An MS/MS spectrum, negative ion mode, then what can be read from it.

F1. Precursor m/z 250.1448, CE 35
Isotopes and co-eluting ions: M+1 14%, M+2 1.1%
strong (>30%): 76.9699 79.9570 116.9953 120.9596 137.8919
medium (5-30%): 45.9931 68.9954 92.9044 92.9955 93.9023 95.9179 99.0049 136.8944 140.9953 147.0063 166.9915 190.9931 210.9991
Composition C14H20NO3-; not identified further. A better scan would help confirm this. Some main peaks are unassigned, so the spectrum may be mixed. tR 10.2 min.

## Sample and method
Sample origin: Homo sapiens
Instrument: Thermo Orbitrap Fusion Lumos Tribrid
Preparation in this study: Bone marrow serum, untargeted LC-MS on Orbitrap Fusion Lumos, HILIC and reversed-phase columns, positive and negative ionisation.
This injection: method: reversed-phase negative; time: day 28 after CAR T infusion; material: bone marrow serum; treatment: CD19 CAR T cell therapy; clinical group: leukemia, long-term responder to CD19 CAR T therapy
Title: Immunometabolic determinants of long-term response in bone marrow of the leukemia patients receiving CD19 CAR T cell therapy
